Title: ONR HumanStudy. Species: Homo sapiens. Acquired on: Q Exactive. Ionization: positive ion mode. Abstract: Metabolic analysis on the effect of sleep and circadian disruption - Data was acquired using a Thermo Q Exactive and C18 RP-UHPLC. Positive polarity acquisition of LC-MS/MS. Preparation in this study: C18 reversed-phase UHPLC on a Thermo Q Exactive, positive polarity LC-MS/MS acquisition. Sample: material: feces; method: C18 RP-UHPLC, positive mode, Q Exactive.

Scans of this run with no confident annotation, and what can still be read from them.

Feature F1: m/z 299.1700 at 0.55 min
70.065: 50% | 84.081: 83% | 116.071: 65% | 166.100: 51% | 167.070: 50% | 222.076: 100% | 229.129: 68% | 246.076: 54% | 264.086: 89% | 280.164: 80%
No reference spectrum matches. No confident formula. Fragments with one fitting formula: 116.071 C5H10NO2+, 84.081 C5H10N+, 70.065 C4H8N+. Commonly read as 84.081 (lysine or pipecolate immonium), 70.065 (proline immonium), though other structures fit.

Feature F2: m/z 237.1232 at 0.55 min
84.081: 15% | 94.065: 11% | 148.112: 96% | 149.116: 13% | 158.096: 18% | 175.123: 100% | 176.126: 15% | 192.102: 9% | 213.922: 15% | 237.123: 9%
Ion formula C12H17N2O3+; adduct and structure open.
Peak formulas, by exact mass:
- m/z 237.123 precursor
- m/z 192.102 C11H14NO2+ (CH3NO lost)
- m/z 175.123 C11H15N2+ (CH2O3 lost)
- m/z 158.096 C11H12N+ (CH5NO3 lost)
- m/z 148.112 C10H14N+ (C2H3NO3 lost)
- m/z 94.065 C6H8N+
- m/z 84.081 C5H10N+
Structure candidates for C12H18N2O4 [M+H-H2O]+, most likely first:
- pyrraline, NC(CCCCn1c(C=O)ccc1CO)C(=O)O (0.25)
- other (0.75)

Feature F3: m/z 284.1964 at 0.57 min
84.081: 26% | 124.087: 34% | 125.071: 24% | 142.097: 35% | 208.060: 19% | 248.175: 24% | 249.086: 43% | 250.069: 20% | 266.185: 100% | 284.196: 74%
C14H26N3O3+; most likely C14H25N3O3 as [M+H]+. No structure assigned.
Peak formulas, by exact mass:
- m/z 284.196 precursor
- m/z 266.185 C14H24N3O2+ (H2O lost)
- m/z 248.175 C14H22N3O+ (2 H2O lost)
- m/z 142.097 C6H12N3O+
- m/z 125.071 C6H9N2O+
- m/z 124.087 C6H10N3+
- m/z 84.081 C5H10N+
Structure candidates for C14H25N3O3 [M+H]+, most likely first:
- CCCCCC(O)CC(=O)NC(CO)Cc1cnc[nH]1 (in silico) (0.06)
- O=C(CCCCCCCO)NC(CO)Cc1cnc[nH]1 (in silico) (0.03)
- CCC(O)CCCCC(=O)NC(CO)Cc1cnc[nH]1 (in silico) (0.03)
- other (0.88)

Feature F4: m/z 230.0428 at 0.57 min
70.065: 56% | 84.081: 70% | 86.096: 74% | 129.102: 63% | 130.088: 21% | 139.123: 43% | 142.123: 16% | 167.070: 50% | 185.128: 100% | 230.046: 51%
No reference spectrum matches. No confident formula. Fragments with one fitting formula: 70.065 C4H8N+. Commonly read as 70.065 (proline immonium), though other structures fit.

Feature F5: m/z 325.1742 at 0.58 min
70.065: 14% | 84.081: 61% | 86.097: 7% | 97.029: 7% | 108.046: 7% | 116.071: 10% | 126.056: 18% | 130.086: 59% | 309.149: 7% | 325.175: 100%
Best ion formula, uncertain: C16H25N2O5+.
Peak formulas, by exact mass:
- m/z 325.175 precursor
- m/z 130.086 C6H12NO2+
- m/z 116.071 C5H10NO2+
- m/z 97.029 C5H5O2+
- m/z 86.097 C5H12N+
- m/z 84.081 C5H10N+
- m/z 70.065 C4H8N+

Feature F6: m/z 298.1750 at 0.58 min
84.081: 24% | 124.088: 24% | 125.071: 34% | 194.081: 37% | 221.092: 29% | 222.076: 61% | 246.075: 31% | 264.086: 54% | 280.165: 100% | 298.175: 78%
C14H24N3O4+; most likely C14H23N3O4 as [M+H]+. No structure assigned.
Peak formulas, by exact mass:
- m/z 298.175 precursor
- m/z 280.165 C14H22N3O3+ (H2O lost)
- m/z 221.092 C11H13N2O3+ (C3H11NO lost)
- m/z 194.081 C10H12NO3+
- m/z 125.071 C6H9N2O+
- m/z 84.081 C5H10N+
Structure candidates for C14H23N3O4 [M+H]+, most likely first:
- O=C(O)CCCCCCC(=O)NC(CO)Cc1cnc[nH]1 (in silico) (0.21)
- other (0.79)

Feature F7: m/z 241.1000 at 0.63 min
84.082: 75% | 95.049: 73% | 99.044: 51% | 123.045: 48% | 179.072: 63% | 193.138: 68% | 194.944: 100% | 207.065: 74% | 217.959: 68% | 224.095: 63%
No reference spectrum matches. No confident formula. Fragments with one fitting formula: 84.082 C5H10N+. Commonly read as 84.082 (lysine or pipecolate immonium), though other structures fit.

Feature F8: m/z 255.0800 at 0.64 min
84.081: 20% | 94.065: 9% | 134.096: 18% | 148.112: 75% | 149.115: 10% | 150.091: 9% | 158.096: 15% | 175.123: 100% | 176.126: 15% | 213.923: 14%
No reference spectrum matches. Ranked ion formulas (unconfirmed): C11H15N2O3S+ (67% of fragment height). Neutral losses: SO3 to 175.123. Fragments with one fitting formula: 158.096 C11H12N+, 148.112 C10H14N+, 134.096 C9H12N+, 94.065 C6H8N+, 84.081 C5H10N+. Commonly read as 84.081 (lysine or pipecolate immonium), though other structures fit.

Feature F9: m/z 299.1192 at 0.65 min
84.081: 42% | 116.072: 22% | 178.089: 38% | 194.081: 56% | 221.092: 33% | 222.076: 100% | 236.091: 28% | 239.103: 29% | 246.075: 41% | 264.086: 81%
Probably not a sample metabolite as such: calcium adduct ion, CaC10H27O5S+.

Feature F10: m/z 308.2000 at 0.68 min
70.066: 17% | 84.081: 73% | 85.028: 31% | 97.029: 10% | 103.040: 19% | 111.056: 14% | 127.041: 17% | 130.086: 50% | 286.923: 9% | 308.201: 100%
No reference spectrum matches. No confident formula. Fragments with one fitting formula: 130.086 C6H12NO2+, 97.029 C5H5O2+, 85.028 C4H5O2+, 84.081 C5H10N+, 70.066 C4H8N+. Commonly read as 84.081 (lysine or pipecolate immonium), 70.066 (proline immonium), though other structures fit.

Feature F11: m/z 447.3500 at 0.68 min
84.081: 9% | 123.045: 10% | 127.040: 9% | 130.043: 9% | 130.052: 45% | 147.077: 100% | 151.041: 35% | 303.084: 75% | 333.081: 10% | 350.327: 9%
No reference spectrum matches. No confident formula. Fragments with one fitting formula: 127.040 C6H7O3+, 84.081 C5H10N+.

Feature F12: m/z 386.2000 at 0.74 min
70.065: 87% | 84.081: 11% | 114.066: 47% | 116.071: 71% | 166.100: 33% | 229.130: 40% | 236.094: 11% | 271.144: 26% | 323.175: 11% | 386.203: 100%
Best ion formula, uncertain: C16H28N5O6+. This scan alone may not settle the call.
Peak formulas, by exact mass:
- m/z 386.203 precursor
- m/z 271.144 C14H17N5O+•
- m/z 236.094 C15H12N2O+•
- m/z 229.130 C9H17N4O3+
- m/z 166.100 C10H14O2+•
- m/z 116.071 C5H10NO2+
- m/z 114.066 C4H8N3O+
- m/z 84.081 C5H10N+
- m/z 70.065 C4H8N+

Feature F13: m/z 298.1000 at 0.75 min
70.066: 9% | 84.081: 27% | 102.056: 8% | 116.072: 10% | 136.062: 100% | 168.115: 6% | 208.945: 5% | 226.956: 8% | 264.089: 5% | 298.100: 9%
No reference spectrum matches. No confident formula. Fragments with one fitting formula: 102.056 C4H8NO2+, 84.081 C5H10N+, 70.066 C4H8N+. Commonly read as 84.081 (lysine or pipecolate immonium), though other structures fit.

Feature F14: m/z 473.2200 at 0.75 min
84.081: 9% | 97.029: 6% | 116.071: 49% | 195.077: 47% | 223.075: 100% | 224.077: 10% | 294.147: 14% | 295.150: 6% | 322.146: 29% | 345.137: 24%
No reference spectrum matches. No confident formula. Fragments with one fitting formula: 116.071 C5H10NO2+, 97.029 C5H5O2+, 84.081 C5H10N+.

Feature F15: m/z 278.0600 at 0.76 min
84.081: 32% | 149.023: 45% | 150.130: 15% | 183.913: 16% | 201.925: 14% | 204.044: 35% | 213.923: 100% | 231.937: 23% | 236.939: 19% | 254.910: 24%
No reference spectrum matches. No confident formula.

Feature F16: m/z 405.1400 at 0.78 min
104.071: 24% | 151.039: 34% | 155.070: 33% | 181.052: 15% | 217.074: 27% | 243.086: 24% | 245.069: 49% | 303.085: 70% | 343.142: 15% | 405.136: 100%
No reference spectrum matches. No confident formula. Neutral losses: C6H10O5 to 243.086. Fragments with one fitting formula: 104.071 C4H10NO2+.

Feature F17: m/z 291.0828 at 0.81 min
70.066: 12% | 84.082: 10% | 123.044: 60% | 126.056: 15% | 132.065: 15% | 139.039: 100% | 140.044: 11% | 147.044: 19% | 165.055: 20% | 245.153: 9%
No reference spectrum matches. Ranked ion formulas (unconfirmed): C10H15N2O8+ (69% of fragment height). Fragments with one fitting formula: 132.065 C5H10NO3+, 84.082 C5H10N+, 70.066 C4H8N+.

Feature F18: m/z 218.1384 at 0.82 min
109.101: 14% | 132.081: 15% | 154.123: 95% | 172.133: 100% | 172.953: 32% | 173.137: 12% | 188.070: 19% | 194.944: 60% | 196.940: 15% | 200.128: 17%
Ion formula C10H20NO4+; adduct and structure open. Class: Carboxylic acids and derivatives. This scan alone may not settle the call.
Peak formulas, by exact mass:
- m/z 200.128 C10H18NO3+ (H2O lost)
- m/z 172.133 C9H18NO2+ (CH2O2 lost)
- m/z 154.123 C9H16NO+ (CH2O2 + H2O lost)
- m/z 132.081 C9H10N+ (CH10O4 lost)
- m/z 109.101 C8H13+

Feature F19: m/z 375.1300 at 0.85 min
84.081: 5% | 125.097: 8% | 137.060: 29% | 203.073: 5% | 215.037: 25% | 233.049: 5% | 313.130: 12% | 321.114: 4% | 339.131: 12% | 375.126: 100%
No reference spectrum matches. No confident formula. Fragments with one fitting formula: 84.081 C5H10N+. Commonly read as 84.081 (lysine or pipecolate immonium), though other structures fit.

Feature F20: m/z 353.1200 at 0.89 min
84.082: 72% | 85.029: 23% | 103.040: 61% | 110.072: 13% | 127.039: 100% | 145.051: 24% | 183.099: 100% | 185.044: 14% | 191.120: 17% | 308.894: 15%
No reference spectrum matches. No confident formula. Fragments with one fitting formula: 127.039 C6H7O3+, 103.040 C4H7O3+, 85.029 C4H5O2+, 84.082 C5H10N+. Commonly read as 84.082 (lysine or pipecolate immonium), though other structures fit.

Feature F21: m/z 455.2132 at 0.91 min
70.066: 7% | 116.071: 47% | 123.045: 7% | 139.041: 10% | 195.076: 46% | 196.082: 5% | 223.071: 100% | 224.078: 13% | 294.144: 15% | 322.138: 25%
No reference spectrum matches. No confident formula. Fragments with one fitting formula: 123.045 C7H7O2+, 116.071 C5H10NO2+, 70.066 C4H8N+.

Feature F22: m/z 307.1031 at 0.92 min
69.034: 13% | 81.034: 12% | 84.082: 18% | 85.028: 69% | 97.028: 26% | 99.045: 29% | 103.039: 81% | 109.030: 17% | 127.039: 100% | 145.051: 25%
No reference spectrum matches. Ranked ion formulas (unconfirmed): C13H15N4O5+ (81% of fragment height). Neutral losses: C6H10O5 to 145.051, C6H12O6 to 127.039. Fragments with one fitting formula: 103.039 C4H7O3+, 99.045 C5H7O2+, 85.028 C4H5O2+, 84.082 C5H10N+, 81.034 C5H5O+, 69.034 C4H5O+. Commonly read as 84.082 (lysine or pipecolate immonium), though other structures fit.

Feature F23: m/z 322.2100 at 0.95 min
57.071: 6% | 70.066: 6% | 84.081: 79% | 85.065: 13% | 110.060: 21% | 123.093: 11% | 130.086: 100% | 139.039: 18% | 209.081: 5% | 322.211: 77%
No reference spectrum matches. Ranked ion formulas (unconfirmed): C17H28N3O3+ (76% of fragment height). Fragments with one fitting formula: 85.065 C5H9O+, 84.081 C5H10N+, 70.066 C4H8N+, 57.071 C4H9+. Commonly read as 84.081 (lysine or pipecolate immonium), though other structures fit.

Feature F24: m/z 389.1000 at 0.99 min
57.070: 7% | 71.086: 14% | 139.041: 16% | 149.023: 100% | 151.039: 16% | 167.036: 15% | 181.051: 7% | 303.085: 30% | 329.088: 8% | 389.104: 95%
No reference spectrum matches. Ranked ion formulas (unconfirmed): C15H21N2O8S+ (93% of fragment height). Fragments with one fitting formula: 71.086 C5H11+, 57.070 C4H9+.

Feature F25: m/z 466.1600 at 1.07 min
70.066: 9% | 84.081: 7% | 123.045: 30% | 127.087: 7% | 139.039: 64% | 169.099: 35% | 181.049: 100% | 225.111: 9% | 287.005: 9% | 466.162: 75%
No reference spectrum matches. No confident formula. Fragments with one fitting formula: 127.087 C6H11N2O+, 84.081 C5H10N+, 70.066 C4H8N+.

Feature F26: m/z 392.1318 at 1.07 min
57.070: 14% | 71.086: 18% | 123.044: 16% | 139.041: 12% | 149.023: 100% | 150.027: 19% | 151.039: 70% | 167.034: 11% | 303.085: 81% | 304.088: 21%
C19H22NO8+; most likely C19H18O8 as [M+NH4]+. No structure assigned.
Peak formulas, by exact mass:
- m/z 303.085 C16H15O6+ (C3H7NO2 lost)
- m/z 167.034 C8H7O4+
- m/z 151.039 C8H7O3+
- m/z 149.023 C8H5O3+
- m/z 123.044 C7H7O2+
- m/z 71.086 C5H11+
- m/z 57.070 C4H9+

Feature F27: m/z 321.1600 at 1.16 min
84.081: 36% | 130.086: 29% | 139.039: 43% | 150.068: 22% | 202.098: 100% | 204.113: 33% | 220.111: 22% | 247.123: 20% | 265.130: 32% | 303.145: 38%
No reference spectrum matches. No confident formula. Fragments with one fitting formula: 84.081 C5H10N+. Commonly read as 84.081 (lysine or pipecolate immonium), though other structures fit.

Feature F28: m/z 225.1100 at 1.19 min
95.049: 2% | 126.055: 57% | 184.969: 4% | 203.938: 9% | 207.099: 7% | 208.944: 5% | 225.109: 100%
Best ion formula, uncertain: C10H18NaO4+. This scan alone may not settle the call.

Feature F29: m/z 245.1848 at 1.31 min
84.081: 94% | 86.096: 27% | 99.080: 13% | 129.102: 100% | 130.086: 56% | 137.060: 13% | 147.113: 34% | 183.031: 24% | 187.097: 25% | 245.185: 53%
Tentatively 6-amino-2-(hexanoylamino)hexanoic acid, CCCCCC(=O)NC(CCCCN)C(=O)O (C12H24N2O3, [M+H]+). Class: Carboxylic acids and derivatives.
Peak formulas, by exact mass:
- m/z 245.185 precursor
- m/z 147.113 C6H15N2O2+ (C6H10O lost)
- m/z 130.086 C6H12NO2+
- m/z 129.102 C6H13N2O+
- m/z 99.080 C6H11O+
- m/z 86.096 C5H12N+
- m/z 84.081 C5H10N+
Structure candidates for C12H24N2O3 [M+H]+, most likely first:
- 6-amino-2-(hexanoylamino)hexanoic acid, CCCCCC(=O)NC(CCCCN)C(=O)O (0.59)
- 2-amino-6-(hexanoylamino)hexanoic acid, CCCCCC(=O)NCCCCC(N)C(=O)O (0.05)
- other (0.36)

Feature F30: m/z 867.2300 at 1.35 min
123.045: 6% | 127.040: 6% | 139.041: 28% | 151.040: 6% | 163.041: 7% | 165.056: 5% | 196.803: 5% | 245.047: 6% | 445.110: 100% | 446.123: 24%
Best ion formula, uncertain: C40H44NaO20+. This scan alone may not settle the call.
Peak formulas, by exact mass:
- m/z 127.040 C6H7O3+
- m/z 123.045 C7H7O2+
